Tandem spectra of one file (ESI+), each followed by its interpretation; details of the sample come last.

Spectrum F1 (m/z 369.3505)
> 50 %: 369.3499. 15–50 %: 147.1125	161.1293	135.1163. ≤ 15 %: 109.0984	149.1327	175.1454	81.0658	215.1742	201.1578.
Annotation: Main product ions: 175.1454 C13H19+, 149.1327 C11H17+, 135.1163 C10H15+. Tentative composition C27H45+. Observed at 574 s.

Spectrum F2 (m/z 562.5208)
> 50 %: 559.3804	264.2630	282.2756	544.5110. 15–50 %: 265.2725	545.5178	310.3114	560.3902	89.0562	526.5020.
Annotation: Main product ions: 544.5110 C36H66NO2+, 282.2756 C18H36NO+. Ion formula C36H68NO3+; adduct and structure open. Observed at 569 s.

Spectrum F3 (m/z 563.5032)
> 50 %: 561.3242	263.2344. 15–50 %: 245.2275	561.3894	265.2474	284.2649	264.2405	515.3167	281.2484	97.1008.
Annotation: Fragments: 281.2484 C18H33O2+, 263.2344 C18H31O+, 245.2275 C18H29+. Tentative composition C36H67O4+. Observed at 619 s.

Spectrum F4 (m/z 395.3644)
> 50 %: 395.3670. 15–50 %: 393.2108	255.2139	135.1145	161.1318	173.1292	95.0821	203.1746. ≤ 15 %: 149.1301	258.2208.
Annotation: Tentative composition C29H47+. A better scan would help confirm this. Observed at 578 s.

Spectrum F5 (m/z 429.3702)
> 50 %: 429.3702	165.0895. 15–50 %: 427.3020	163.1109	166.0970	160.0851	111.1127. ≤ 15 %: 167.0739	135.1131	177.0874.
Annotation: Assigned ions: 165.0895 C10H13O2+, 163.1109 C11H15O+. Tentative composition C29H49O2+. Observed at 564 s.

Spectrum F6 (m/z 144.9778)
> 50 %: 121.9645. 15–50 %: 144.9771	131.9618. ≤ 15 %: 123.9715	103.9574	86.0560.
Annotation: Likely inorganic or metal-containing ion. A better scan would help confirm this. Estimated probability 0.73. Observed at 618 s.

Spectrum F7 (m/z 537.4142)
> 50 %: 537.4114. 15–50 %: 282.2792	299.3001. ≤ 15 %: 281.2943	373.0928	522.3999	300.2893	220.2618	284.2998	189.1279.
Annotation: Tentative composition C30H58NaO6+. Another ion of the same compound would help confirm this. Observed at 558 s.

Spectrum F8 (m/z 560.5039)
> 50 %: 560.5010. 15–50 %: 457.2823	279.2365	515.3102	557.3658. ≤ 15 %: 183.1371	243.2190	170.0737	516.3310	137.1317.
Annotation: Tentative composition C36H66NO3+. A better scan would help confirm this. Observed at 593 s.

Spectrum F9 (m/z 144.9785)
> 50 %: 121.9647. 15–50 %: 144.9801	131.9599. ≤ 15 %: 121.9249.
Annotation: Likely inorganic or metal-containing ion. A better scan would help confirm this. Estimated probability 0.61. Observed at 586 s.

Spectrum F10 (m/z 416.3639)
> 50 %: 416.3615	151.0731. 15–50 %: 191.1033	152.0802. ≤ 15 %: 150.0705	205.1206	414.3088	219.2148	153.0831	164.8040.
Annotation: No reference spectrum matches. Candidate ion formulas, none certain: C26H46N3O+, score 0.19. Observed at 566 s.

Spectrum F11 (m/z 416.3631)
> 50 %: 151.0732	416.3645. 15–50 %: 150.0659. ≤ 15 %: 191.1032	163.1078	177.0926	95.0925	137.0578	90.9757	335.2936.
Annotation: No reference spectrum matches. Candidate ion formulas, none certain: C26H46N3O+, score 0.18. Observed at 564 s.

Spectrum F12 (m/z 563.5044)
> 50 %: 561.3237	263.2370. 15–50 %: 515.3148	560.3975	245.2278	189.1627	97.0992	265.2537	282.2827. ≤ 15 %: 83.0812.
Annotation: Ion formula C36H67O4+; adduct and structure open. A better scan would help confirm this. Observed at 617 s.

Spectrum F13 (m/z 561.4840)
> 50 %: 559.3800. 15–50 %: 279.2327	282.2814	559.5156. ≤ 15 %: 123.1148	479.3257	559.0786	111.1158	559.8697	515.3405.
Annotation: Tentative composition C36H65O4+. A better scan would help confirm this. Observed at 590 s.

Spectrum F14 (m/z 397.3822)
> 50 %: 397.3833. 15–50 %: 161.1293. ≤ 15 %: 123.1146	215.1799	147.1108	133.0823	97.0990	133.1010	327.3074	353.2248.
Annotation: Fragments: 215.1799 C16H23+, 123.1146 C9H15+, 97.0990 C7H13+. Tentative composition C29H49+. Observed at 611 s.

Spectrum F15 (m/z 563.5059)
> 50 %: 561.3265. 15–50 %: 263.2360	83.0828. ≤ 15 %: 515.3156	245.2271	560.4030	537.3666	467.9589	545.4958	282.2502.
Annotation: Ion formula C36H67O4+; adduct and structure open. A better scan would help confirm this. Much of the strong signal is not assigned to this ion. Observed at 616 s.

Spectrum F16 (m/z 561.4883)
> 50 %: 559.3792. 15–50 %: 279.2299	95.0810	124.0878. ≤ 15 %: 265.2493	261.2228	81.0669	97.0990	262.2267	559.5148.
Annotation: Ion formula C36H65O4+; adduct and structure open. A better scan would help confirm this. Observed at 592 s.

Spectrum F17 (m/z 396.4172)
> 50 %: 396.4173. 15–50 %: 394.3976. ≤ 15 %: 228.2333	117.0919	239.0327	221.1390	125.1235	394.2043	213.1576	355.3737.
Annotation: Tentative composition C26H54NO+. A better scan would help confirm this. Observed at 561 s.

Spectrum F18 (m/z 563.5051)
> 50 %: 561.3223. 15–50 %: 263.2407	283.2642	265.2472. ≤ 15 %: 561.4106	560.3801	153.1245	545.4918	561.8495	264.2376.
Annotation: Ion formula C36H67O4+; adduct and structure open. A better scan would help confirm this. Much of the strong signal is not assigned to this ion. Observed at 620 s.

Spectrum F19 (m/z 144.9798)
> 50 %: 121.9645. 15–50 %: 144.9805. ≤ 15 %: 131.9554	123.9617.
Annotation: Tentative composition C2H7ClO3P+. A better scan would help confirm this. Much of the strong signal is not assigned to this ion. Observed at 588 s.

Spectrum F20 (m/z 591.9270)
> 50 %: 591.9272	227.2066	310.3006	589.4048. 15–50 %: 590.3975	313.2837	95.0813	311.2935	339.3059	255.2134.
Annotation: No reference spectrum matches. Formula: undetermined. Observed at 573 s.

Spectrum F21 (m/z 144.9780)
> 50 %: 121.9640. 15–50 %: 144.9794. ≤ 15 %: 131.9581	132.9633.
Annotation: Likely inorganic or metal-containing ion. A better scan would help confirm this. Estimated probability 0.73. Observed at 615 s.

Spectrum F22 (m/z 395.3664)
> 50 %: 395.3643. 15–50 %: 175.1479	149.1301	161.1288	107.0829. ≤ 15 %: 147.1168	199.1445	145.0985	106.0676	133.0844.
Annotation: Assigned ions: 175.1479 C13H19+, 149.1301 C11H17+. Tentative composition C29H47+. Observed at 577 s.

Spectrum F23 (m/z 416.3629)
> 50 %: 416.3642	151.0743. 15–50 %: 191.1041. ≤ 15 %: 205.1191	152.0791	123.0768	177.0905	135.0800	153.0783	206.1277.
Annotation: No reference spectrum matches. Candidate ion formulas, none certain: C26H46N3O+, score 0.16. Observed at 565 s.

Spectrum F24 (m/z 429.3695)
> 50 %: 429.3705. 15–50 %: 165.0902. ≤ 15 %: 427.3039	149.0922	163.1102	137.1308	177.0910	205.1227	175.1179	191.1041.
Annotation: Assigned ions: 165.0902 C10H13O2+, 163.1102 C11H15O+. Tentative composition C29H49O2+. Estimated probability 0.75. Observed at 560 s.

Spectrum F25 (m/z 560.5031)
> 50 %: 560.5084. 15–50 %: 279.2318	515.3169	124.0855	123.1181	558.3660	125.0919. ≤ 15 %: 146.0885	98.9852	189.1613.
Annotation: Ion formula C36H66NO3+; adduct and structure open. A better scan would help confirm this. Observed at 593 s.

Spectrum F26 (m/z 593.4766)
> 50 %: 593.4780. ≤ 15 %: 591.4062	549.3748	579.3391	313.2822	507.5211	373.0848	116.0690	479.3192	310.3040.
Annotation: Tentative composition C36H65O6+. A better scan would help confirm this. Observed at 614 s.

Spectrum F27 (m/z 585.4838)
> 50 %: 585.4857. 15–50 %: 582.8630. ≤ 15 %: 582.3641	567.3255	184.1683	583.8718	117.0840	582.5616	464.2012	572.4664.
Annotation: Tentative composition C38H65O4+. A better scan would help confirm this. Observed at 617 s.

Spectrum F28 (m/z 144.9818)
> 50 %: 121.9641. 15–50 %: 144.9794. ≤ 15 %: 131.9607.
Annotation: Tentative composition C5H2N2NaS+. A better scan would help confirm this. Much of the strong signal is not assigned to this ion. Observed at 600 s.

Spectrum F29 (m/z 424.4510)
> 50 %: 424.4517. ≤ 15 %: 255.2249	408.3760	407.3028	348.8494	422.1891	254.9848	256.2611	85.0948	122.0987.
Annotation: Tentative composition C28H58NO+. A better scan would help confirm this. Observed at 596 s.

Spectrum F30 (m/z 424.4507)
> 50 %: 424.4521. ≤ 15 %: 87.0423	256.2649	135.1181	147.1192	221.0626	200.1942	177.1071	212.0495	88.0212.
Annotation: Tentative composition C28H58NO+. A better scan would help confirm this. Observed at 597 s.

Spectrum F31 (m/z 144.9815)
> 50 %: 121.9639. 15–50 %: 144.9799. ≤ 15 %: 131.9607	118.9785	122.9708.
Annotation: Likely inorganic or metal-containing ion. Estimated probability 0.80. Observed at 603 s.

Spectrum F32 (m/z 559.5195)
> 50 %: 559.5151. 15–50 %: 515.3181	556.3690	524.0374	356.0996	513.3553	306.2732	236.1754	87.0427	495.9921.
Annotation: Ion formula C34H68N2NaO2+; adduct and structure open. Another ion of the same compound would help confirm this. Observed at 623 s.

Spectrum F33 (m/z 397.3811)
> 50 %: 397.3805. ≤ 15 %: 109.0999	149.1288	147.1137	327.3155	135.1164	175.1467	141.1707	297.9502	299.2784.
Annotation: Ion formula C29H49+; adduct and structure open. A better scan would help confirm this. Observed at 609 s.

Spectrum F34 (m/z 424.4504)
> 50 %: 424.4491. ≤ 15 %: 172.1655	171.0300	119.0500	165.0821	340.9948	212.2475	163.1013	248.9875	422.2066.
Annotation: Tentative composition C28H58NO+. A better scan would help confirm this. Observed at 598 s.

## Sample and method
Sample origin: Homo sapiens
Acquired on: maXis impact HD
Preparation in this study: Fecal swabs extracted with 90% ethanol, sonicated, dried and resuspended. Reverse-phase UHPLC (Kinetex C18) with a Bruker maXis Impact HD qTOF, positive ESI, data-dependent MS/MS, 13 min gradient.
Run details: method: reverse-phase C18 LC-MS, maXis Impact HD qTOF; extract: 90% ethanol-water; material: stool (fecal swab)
Title: American Gut Phase 1 - Metabolomics
Accession: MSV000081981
